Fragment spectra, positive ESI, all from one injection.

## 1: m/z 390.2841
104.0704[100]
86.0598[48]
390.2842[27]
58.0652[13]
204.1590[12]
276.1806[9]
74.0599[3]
Tentative composition C20H40NO6+. This scan alone may not settle the call. Retention 4.9 min.
Fragment ions: 58.0652 = C3H8N+ | 86.0598 = C4H8NO+ | 104.0704 = C4H10NO2+ | 204.1590 = C10H22NO3+ | 276.1806 = C13H26NO5+ | 390.2842 = C20H40NO6+ precursor

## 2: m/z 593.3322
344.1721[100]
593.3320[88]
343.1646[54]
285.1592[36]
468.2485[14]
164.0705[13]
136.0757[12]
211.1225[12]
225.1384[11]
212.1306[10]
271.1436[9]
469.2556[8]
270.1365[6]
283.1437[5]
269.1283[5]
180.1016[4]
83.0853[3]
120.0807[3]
Ion C33H45N4O6+, likely [M+H]+ of C33H44N4O6; structure open. Likely class: Tetrapyrroles and derivatives. Retention 4.9 min.
Chance of each structure for C33H44N4O6 [M+H]+: CCC1=C(C)C(CC2=NC(=Cc3[nH]c(CC4NC(=O)C(C)C4CC)c(C)c3CCC(=O)O)C(CCC(=O)O)=C2C)NC1=O (in silico): 17% | other: 83%
Fragment ions: 136.0757 = C8H10NO+ | 164.0705 = C9H10NO2+ | 211.1225 = C14H15N2+ | 225.1384 = C15H17N2+ | 269.1283 = C16H17N2O2+ | 271.1436 = C16H19N2O2+ | 283.1437 = C17H19N2O2+ | 285.1592 = C17H21N2O2+ | 343.1646 = C19H23N2O4+ | 344.1721 = C19H24N2O4+• | 468.2485 = C26H34N3O5+ | 593.3320 = C33H45N4O6+ precursor

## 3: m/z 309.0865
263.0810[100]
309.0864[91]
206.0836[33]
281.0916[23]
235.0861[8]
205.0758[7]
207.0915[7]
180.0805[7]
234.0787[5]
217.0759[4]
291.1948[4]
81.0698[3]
[M+H]+ of C17H12N2O4, probably Flazin, O=C(O)c1cc2c([nH]c3ccccc32)c(-c2ccc(CO)o2)n1. Likely class: Harmala alkaloids. Retention 4.9 min.
Chance of each structure for C17H12N2O4 [M+H]+: Flazin, O=C(O)c1cc2c([nH]c3ccccc32)c(-c2ccc(CO)o2)n1: 80% | other: 20%
Fragment ions: 180.0805 = C13H10N+ | 205.0758 = C14H9N2+ | 206.0836 = C14H10N2+• | 207.0915 = C14H11N2+ | 235.0861 = C15H11N2O+ | 263.0810 = C16H11N2O2+ | 281.0916 = C16H13N2O3+ | 309.0864 = C17H13N2O4+ precursor

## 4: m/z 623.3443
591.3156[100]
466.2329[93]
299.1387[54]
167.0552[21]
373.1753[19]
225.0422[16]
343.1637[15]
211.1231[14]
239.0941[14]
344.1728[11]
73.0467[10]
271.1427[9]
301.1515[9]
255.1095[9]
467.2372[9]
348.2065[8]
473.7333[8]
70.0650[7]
Tentative composition C34H47N4O7+. This scan alone may not settle the call. Retention 5.0 min.
Fragment ions: 70.0650 = C4H8N+ | 211.1231 = C14H15N2+ | 225.0422 = C13H7NO3+• | 239.0941 = C15H13NO2+• | 271.1427 = C16H19N2O2+ | 299.1387 = C17H19N2O3+ | 343.1637 = C19H23N2O4+ | 344.1728 = C19H24N2O4+• | 348.2065 = C22H26N3O+ | 373.1753 = C20H25N2O5+ | 466.2329 = C26H32N3O5+ | 591.3156 = C33H43N4O6+

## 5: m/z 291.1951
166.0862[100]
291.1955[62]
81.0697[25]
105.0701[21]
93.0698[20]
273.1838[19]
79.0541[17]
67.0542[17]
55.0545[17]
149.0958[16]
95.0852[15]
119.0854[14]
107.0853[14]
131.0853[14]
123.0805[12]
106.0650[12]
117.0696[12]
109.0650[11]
Ion formula C18H27O3+; adduct and structure open. Retention 5.0 min.
Fragment ions: 55.0545 = C4H7+ | 67.0542 = C5H7+ | 79.0541 = C6H7+ | 81.0697 = C6H9+ | 93.0698 = C7H9+ | 95.0852 = C7H11+ | 105.0701 = C8H9+ | 107.0853 = C8H11+ | 109.0650 = C7H9O+ | 117.0696 = C9H9+ | 119.0854 = C9H11+ | 123.0805 = C8H11O+ | 131.0853 = C10H11+ | 149.0958 = C10H13O+ | 273.1838 = C18H25O2+ | 291.1955 = C18H27O3+ precursor

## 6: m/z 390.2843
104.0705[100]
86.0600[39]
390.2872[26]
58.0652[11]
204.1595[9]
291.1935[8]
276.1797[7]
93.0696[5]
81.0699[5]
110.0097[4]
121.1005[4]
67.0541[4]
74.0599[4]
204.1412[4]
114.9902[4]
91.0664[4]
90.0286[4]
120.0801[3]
Tentative composition C20H40NO6+. This scan alone may not settle the call. Retention 5.0 min.
Fragment ions: 58.0652 = C3H8N+ | 81.0699 = C6H9+ | 86.0600 = C4H8NO+ | 93.0696 = C7H9+ | 104.0705 = C4H10NO2+ | 121.1005 = C9H13+ | 204.1595 = C10H22NO3+ | 276.1797 = C13H26NO5+ | 390.2872 = C20H40NO6+ precursor

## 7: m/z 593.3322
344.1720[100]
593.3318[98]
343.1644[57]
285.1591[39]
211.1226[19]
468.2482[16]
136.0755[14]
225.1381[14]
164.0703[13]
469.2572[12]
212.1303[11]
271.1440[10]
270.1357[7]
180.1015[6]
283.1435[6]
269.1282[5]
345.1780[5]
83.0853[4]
Ion C33H45N4O6+, likely [M+H]+ of C33H44N4O6; structure open. Likely class: Tetrapyrroles and derivatives. Retention 5.0 min.
Chance of each structure for C33H44N4O6 [M+H]+: CCC1=C(C)C(CC2=NC(=Cc3[nH]c(CC4NC(=O)C(C)C4CC)c(C)c3CCC(=O)O)C(CCC(=O)O)=C2C)NC1=O (in silico): 17% | other: 83%
Fragment ions: 83.0853 = C6H11+ | 136.0755 = C8H10NO+ | 164.0703 = C9H10NO2+ | 180.1015 = C10H14NO2+ | 211.1226 = C14H15N2+ | 212.1303 = C14H16N2+• | 225.1381 = C15H17N2+ | 269.1282 = C16H17N2O2+ | 271.1440 = C16H19N2O2+ | 283.1435 = C17H19N2O2+ | 285.1591 = C17H21N2O2+ | 343.1644 = C19H23N2O4+ | 344.1720 = C19H24N2O4+• | 468.2482 = C26H34N3O5+ | 469.2572 = C28H37O6+ | 593.3318 = C33H45N4O6+ precursor

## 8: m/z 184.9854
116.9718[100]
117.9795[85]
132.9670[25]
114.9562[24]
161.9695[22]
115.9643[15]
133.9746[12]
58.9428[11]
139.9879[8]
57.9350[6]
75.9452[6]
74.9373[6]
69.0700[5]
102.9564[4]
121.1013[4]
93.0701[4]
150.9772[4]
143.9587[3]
Reads as inorganic or metal-containing ion. Retention 5.0 min.

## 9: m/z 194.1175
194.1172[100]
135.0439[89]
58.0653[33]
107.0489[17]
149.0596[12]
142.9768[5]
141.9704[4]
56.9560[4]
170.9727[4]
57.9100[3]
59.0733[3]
[M]+ of C11H16NO2; best candidate, uncertain: (4-carboxyphenyl)methyl-trimethylazanium, C[N+](C)(C)Cc1ccc(C(=O)O)cc1. Retention 5.0 min.
Chance of each structure for C11H16NO2 [M]+: (4-carboxyphenyl)methyl-trimethylazanium, C[N+](C)(C)Cc1ccc(C(=O)O)cc1: 56% | (3-carboxyphenyl)methyl-trimethylazanium, C[N+](C)(C)Cc1cccc(C(=O)O)c1: 6% | other: 38%
Fragment ions: 58.0653 = C3H8N+ | 107.0489 = C7H7O+ | 135.0439 = C8H7O2+ | 149.0596 = C9H9O2+ | 194.1172 = C11H16NO2+ precursor

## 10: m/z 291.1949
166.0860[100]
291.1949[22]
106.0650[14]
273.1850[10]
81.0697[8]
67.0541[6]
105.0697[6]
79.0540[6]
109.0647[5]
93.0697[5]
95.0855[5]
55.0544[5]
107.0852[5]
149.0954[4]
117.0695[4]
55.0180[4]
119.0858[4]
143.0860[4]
Ion formula C18H27O3+; adduct and structure open. Much of the strong signal is not assigned to this ion. Retention 5.1 min.

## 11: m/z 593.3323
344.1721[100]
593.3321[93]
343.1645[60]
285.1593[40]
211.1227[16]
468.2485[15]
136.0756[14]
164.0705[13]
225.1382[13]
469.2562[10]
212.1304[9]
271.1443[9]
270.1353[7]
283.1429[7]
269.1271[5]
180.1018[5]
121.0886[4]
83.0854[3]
Ion C33H45N4O6+, likely [M+H]+ of C33H44N4O6; structure open. Retention 5.1 min.
Chance of each structure for C33H44N4O6 [M+H]+: CCC1=C(C)C(CC2=NC(=Cc3[nH]c(CC4NC(=O)C(C)C4CC)c(C)c3CCC(=O)O)C(CCC(=O)O)=C2C)NC1=O (in silico): 17% | other: 83%
Fragment ions: 136.0756 = C8H10NO+ | 164.0705 = C9H10NO2+ | 180.1018 = C10H14NO2+ | 211.1227 = C14H15N2+ | 225.1382 = C15H17N2+ | 269.1271 = C16H17N2O2+ | 271.1443 = C16H19N2O2+ | 283.1429 = C17H19N2O2+ | 285.1593 = C17H21N2O2+ | 343.1645 = C19H23N2O4+ | 344.1721 = C19H24N2O4+• | 468.2485 = C26H34N3O5+ | 593.3321 = C33H45N4O6+ precursor

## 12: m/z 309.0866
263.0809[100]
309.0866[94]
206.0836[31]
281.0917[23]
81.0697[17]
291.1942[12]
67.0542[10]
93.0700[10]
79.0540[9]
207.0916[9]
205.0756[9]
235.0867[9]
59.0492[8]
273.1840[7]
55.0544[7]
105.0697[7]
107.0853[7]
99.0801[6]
[M+H]+ of C17H12N2O4, probably Flazin, O=C(O)c1cc2c([nH]c3ccccc32)c(-c2ccc(CO)o2)n1. Likely class: Harmala alkaloids. Retention 5.1 min.
Chance of each structure for C17H12N2O4 [M+H]+: Flazin, O=C(O)c1cc2c([nH]c3ccccc32)c(-c2ccc(CO)o2)n1: 71% | other: 29%
Fragment ions: 67.0542 = C5H7+ | 79.0540 = C6H7+ | 205.0756 = C14H9N2+ | 206.0836 = C14H10N2+• | 207.0916 = C14H11N2+ | 235.0867 = C15H11N2O+ | 263.0809 = C16H11N2O2+ | 281.0917 = C16H13N2O3+ | 309.0866 = C17H13N2O4+ precursor

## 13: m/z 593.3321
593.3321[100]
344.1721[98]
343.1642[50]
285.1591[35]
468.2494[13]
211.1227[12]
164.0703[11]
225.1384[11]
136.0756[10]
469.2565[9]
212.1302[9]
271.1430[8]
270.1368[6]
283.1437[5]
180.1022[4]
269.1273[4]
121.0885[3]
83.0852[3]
Ion C33H45N4O6+, likely [M+H]+ of C33H44N4O6; structure open. Likely class: Tetrapyrroles and derivatives. Retention 5.1 min.
Chance of each structure for C33H44N4O6 [M+H]+: CCC1=C(C)C(CC2=NC(=Cc3[nH]c(CC4NC(=O)C(C)C4CC)c(C)c3CCC(=O)O)C(CCC(=O)O)=C2C)NC1=O (in silico): 17% | other: 83%
Fragment ions: 136.0756 = C8H10NO+ | 164.0703 = C9H10NO2+ | 180.1022 = C10H14NO2+ | 211.1227 = C14H15N2+ | 225.1384 = C15H17N2+ | 269.1273 = C16H17N2O2+ | 271.1430 = C16H19N2O2+ | 283.1437 = C17H19N2O2+ | 285.1591 = C17H21N2O2+ | 343.1642 = C19H23N2O4+ | 344.1721 = C19H24N2O4+• | 468.2494 = C26H34N3O5+ | 593.3321 = C33H45N4O6+ precursor

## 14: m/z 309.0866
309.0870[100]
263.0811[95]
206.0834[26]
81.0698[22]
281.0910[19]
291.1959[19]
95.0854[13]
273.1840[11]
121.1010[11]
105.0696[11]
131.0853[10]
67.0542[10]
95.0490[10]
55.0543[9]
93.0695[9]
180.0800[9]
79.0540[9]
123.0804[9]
[M+H]+ of C17H12N2O4; best candidate, uncertain: Flazin, O=C(O)c1cc2c([nH]c3ccccc32)c(-c2ccc(CO)o2)n1. Retention 5.1 min.
Chance of each structure for C17H12N2O4 [M+H]+: Flazin, O=C(O)c1cc2c([nH]c3ccccc32)c(-c2ccc(CO)o2)n1: 70% | other: 30%
Fragment ions: 67.0542 = C5H7+ | 79.0540 = C6H7+ | 95.0490 = C6H7O+ | 180.0800 = C13H10N+ | 206.0834 = C14H10N2+• | 263.0811 = C16H11N2O2+ | 281.0910 = C16H13N2O3+ | 309.0870 = C17H13N2O4+ precursor

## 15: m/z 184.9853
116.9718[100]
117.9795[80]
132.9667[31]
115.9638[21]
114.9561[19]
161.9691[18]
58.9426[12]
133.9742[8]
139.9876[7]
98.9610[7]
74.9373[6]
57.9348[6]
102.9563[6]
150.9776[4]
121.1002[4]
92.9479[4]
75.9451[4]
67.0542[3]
Reads as inorganic or metal-containing ion. Retention 5.2 min.

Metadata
Sample origin: Mus musculus
MS platform: Q Exactive
Preparation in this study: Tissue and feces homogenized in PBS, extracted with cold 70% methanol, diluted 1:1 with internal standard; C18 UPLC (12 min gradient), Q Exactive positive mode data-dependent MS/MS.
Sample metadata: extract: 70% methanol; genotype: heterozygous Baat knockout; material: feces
Dataset: BAAT knockout mouse metabolome
Accession: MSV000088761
